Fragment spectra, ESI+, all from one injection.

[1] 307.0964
[307.0967, 45] "C19H15O4+ precursor" | [213.0543, 35] "C13H9O3+ (loss of C6H6O)" | [186.0740, 7] | [179.8734, 7] | [121.0286, 100] "C7H5O2+ (loss of C12H10O2)" | [98.9466, 8]
Result: C19H15O4+; most likely C19H14O4 as [M+H]+. No structure assigned. RT 0.3 min.
Chance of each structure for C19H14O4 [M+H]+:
- 0.43 Cc1ccc2occ(C=CC(=O)c3ccccc3O)c(=O)c2c1
- 0.06 O=C(c1ccc(O)cc1)c1ccc(O)c(-c2ccc(O)cc2)c1
- 0.03 O=C(c1ccc(O)cc1)c1ccc(O)cc1-c1ccc(O)cc1
- 0.48 other

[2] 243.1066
[243.1043, 37] "C7H16N4NaO4+ precursor" | [182.0538, 100] "C5H9N3NaO3+ (loss of C2H7NO)" | [139.0480, 59] "C4H8N2NaO2+ (loss of C3H8N2O2)" | [124.0483, 4] "C3H7N3NaO+ (loss of C4H9NO3)" | [57.9854, 4]
Result: C7H16N4NaO4+; most likely C7H16N4O4 as [M+Na]+. No structure assigned. Class: Organic carbonic acids and derivatives. RT 0.4 min.
Chance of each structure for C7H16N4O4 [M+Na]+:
- 0.30 COCNC(=O)NCNC(=O)NCOC
- 0.09 CON(C)C(=O)NCNC(=O)N(C)OC (in silico)
- 0.61 other

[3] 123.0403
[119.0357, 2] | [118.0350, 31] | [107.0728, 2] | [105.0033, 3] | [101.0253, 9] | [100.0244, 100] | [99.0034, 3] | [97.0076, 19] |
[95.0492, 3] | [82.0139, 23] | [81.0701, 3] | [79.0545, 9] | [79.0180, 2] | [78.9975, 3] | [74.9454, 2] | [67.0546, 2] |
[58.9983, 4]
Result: Likely magnesium adduct ion: MgC4H7N2O+. RT 1.2 min.

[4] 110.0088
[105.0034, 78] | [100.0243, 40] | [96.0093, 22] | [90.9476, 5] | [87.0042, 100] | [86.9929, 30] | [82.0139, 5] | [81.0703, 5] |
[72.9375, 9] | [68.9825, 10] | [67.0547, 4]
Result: Likely magnesium adduct ion: MgC3H4NO2+. RT 1.3 min.

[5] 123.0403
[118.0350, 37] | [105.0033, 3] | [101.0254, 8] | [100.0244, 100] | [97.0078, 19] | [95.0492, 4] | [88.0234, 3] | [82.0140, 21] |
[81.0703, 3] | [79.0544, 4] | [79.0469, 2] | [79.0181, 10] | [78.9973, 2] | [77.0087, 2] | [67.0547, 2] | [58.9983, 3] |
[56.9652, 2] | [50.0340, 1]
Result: Likely magnesium adduct ion: MgC4H7N2O+. RT 1.8 min.

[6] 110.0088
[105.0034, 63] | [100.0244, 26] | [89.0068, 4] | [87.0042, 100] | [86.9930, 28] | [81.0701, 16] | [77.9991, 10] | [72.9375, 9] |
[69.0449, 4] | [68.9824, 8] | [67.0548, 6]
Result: Likely magnesium adduct ion: MgC3H4NO2+. RT 1.8 min.

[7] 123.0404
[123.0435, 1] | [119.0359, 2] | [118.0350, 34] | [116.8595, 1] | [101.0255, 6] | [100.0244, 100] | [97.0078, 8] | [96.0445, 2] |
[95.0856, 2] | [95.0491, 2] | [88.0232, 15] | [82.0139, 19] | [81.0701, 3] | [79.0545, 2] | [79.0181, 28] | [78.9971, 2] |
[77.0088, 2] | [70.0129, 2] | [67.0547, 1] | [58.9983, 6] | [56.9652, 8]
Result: Likely magnesium adduct ion: MgC4H7N2O+. RT 2.3 min.

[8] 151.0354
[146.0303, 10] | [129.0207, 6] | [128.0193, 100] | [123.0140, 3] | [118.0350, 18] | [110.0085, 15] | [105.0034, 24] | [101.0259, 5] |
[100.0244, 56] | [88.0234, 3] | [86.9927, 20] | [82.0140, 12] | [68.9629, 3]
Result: Likely magnesium adduct ion: MgC5H7N2O2+. RT 2.3 min.

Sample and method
Mass spectrometer: Q Exactive
Preparation in this study: Stool extracted with methanol-water (1:1); LC-MS/MS on Q Exactive, C18 reverse phase column, positive mode, sulfa drug internal standards.
Run details: method: C18 reverse phase, positive mode, Q Exactive; run type: standard; material: six sulfonamide standard mix
Project: ONR Primary - Stool
Repository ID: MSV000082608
